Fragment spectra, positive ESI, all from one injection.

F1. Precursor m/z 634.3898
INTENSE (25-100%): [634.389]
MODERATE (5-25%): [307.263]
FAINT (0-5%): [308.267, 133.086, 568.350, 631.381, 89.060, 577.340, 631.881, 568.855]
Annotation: Fragments with one fitting formula: 133.086 C6H13O3+, 89.060 C4H9O2+. Often a marker: 133.086 (polyethylene glycol unit); isomers are possible. Formula: undetermined. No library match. Retention 6.7 min.

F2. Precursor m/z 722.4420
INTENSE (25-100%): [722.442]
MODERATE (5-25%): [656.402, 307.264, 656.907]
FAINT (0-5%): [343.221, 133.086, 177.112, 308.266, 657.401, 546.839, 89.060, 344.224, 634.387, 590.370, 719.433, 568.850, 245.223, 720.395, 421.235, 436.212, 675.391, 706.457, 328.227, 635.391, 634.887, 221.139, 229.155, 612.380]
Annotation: Fragments with one fitting formula: 133.086 C6H13O3+, 89.060 C4H9O2+. Often a marker: 133.086 (polyethylene glycol unit); isomers are possible. Formula: undetermined. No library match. Retention 6.7 min.

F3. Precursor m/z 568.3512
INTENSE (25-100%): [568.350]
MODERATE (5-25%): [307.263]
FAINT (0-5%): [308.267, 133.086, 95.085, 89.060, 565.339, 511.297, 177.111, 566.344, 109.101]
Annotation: Fragments with one fitting formula: 133.086 C6H13O3+, 109.101 C8H13+, 89.060 C4H9O2+. Often a marker: 133.086 (polyethylene glycol unit); isomers are possible. Formula: undetermined. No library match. Retention 6.7 min.

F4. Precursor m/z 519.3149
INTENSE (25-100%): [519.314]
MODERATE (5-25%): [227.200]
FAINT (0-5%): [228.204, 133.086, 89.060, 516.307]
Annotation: Tentative formulas, best first: C26H47O10+ (71% of fragment height). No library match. Retention 6.9 min.

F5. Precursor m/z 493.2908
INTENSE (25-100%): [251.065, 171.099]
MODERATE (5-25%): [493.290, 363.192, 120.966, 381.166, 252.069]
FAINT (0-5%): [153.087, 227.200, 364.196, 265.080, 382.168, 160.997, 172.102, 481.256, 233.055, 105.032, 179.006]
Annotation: Ion C22H47NaO8P+, likely [M+Na]+ of C22H47O8P; structure open. Retention 7.0 min.
Peaks:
  493.290 precursor
  251.065 C7H17NaO6P+
  171.099 C7H16NaO3+

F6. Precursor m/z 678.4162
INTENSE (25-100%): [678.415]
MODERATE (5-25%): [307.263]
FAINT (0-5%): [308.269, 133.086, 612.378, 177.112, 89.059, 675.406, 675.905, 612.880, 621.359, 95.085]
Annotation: Fragments with one fitting formula: 133.086 C6H13O3+, 95.085 C7H11+, 89.059 C4H9O2+. Often a marker: 133.086 (polyethylene glycol unit); isomers are possible. Formula: undetermined. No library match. Retention 6.7 min.

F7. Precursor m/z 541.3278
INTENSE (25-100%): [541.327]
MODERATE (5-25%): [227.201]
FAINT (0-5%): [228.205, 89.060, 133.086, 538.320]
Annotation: Fragments with one fitting formula: 133.086 C6H13O3+, 89.060 C4H9O2+. Formula: undetermined. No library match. Retention 6.9 min.

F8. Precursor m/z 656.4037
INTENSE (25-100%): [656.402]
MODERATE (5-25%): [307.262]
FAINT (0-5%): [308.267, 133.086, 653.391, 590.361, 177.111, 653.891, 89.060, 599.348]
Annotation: Fragments with one fitting formula: 133.086 C6H13O3+, 89.060 C4H9O2+. Often a marker: 133.086 (polyethylene glycol unit); isomers are possible. Formula: undetermined. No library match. Retention 6.7 min.

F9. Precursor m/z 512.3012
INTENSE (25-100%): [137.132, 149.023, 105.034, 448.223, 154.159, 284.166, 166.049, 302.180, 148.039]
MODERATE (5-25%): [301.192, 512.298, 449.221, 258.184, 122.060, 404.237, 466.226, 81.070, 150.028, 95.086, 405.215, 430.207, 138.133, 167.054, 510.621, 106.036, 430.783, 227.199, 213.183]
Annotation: Fragments with one fitting formula: 154.159 C10H20N+, 137.132 C10H17+, 122.060 C7H8NO+, 81.070 C6H9+. Formula: undetermined. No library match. Retention 6.6 min.

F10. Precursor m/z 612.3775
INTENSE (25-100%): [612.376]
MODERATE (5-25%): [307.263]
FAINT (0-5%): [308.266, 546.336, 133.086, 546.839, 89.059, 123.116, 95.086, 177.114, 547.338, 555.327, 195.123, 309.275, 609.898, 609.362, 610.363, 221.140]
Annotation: Fragments with one fitting formula: 133.086 C6H13O3+, 123.116 C9H15+, 89.059 C4H9O2+. Often a marker: 133.086 (polyethylene glycol unit); isomers are possible. Formula: undetermined. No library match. Retention 6.7 min.

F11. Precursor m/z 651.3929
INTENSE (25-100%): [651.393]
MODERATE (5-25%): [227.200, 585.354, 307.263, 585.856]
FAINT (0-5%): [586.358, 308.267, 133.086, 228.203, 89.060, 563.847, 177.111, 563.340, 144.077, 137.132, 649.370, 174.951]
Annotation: Fragments with one fitting formula: 144.077 C5H10N3O2+, 137.132 C10H17+, 133.086 C6H13O3+. Formula: undetermined. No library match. Retention 6.9 min.

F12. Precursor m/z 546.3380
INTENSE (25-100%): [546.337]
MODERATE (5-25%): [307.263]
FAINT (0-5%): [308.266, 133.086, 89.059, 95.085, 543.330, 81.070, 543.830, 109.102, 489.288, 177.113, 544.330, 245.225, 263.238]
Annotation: Fragments with one fitting formula: 133.086 C6H13O3+, 109.102 C8H13+, 95.085 C7H11+, 81.070 C6H9+. Often a marker: 133.086 (polyethylene glycol unit); isomers are possible. Formula: undetermined. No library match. Retention 6.7 min.

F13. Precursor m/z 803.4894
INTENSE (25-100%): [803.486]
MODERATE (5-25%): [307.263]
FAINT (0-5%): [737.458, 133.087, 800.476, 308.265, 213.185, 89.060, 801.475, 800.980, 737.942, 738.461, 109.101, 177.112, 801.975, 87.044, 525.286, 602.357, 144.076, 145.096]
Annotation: Fragments with one fitting formula: 109.101 C8H13+, 89.060 C4H9O2+, 87.044 C4H7O2+. Often a marker: 89.060 (polyethylene glycol unit); isomers are possible. Formula: undetermined. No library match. Retention 6.6 min.

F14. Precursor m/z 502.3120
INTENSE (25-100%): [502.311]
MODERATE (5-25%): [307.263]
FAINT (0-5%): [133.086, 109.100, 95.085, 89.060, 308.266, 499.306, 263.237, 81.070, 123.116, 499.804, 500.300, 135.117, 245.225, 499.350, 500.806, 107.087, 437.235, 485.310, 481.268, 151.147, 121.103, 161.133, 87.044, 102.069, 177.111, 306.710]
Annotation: Fragments with one fitting formula: 161.133 C12H17+, 133.086 C6H13O3+, 123.116 C9H15+, 109.100 C8H13+, 95.085 C7H11+, 89.060 C4H9O2+, 87.044 C4H7O2+, 81.070 C6H9+. Often a marker: 133.086 (polyethylene glycol unit), 89.060 (polyethylene glycol unit); isomers are possible. Tentative formulas, best first: C24H44N3O8+ (56% of fragment height). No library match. Retention 6.8 min.

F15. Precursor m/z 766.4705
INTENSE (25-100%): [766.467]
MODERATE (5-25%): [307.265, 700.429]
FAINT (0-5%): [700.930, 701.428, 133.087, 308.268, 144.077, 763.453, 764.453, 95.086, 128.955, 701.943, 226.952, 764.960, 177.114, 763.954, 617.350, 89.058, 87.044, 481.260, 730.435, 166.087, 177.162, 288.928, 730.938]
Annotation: Fragments with one fitting formula: 144.077 C5H10N3O2+, 95.086 C7H11+, 87.044 C4H7O2+. Formula: undetermined. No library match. Retention 6.7 min.

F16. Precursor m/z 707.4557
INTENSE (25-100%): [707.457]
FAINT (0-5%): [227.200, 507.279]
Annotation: [M+Na]+ of C34H68O13; a weak lead is CCCCCCCCCCCC(=O)OCCOCCOCCOCCOCCOCCOCCOCCOCCOCCOCCO or something close to it. This scan alone may not settle the call. Retention 6.9 min.
Possible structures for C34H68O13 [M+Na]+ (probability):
  CCCCCCCCCCCC(=O)OCCOCCOCCOCCOCCOCCOCCOCCOCCOCCOCCO (0.65)
  something else (0.35)
Peaks:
  707.457 precursor
  507.279 C22H44NaO11+
  227.200 C14H27O2+

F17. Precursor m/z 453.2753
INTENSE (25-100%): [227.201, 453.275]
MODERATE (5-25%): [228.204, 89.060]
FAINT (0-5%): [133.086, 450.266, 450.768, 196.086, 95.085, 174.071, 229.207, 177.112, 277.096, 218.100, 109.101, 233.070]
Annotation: [M+H]+ of C27H36N2O4; best candidate, uncertain: Repaglinide, CCOc1cc(CC(=O)NC(CC(C)C)c2ccccc2N2CCCCC2)ccc1C(=O)O. This scan alone may not settle the call. Retention 6.9 min.
Possible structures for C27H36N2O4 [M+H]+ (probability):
  Repaglinide, CCOc1cc(CC(=O)NC(CC(C)C)c2ccccc2N2CCCCC2)ccc1C(=O)O (0.56)
  something else (0.44)
Peaks:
  227.201 C14H27O2+

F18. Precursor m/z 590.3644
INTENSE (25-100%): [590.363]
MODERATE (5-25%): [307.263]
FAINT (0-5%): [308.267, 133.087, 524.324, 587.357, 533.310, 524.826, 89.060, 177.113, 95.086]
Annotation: Fragments with one fitting formula: 95.086 C7H11+, 89.060 C4H9O2+. Formula: undetermined. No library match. Retention 6.7 min.

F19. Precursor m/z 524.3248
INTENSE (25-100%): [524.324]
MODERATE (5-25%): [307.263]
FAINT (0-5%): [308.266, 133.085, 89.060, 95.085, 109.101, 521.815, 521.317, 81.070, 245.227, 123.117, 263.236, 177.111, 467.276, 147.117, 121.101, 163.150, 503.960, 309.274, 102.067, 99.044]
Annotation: Fragments with one fitting formula: 147.117 C11H15+, 123.117 C9H15+, 121.101 C9H13+, 109.101 C8H13+, 95.085 C7H11+, 89.060 C4H9O2+, 81.070 C6H9+. Often a marker: 89.060 (polyethylene glycol unit); isomers are possible. Formula: undetermined. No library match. Retention 6.7 min.

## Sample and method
Source given for the study: Marine Sediment
Instrument: impact
Material: marine reef sediment
Extract: 50% methanol
Method: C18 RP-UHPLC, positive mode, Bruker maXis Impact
Project: SEED Sediment Samples Dec 2018
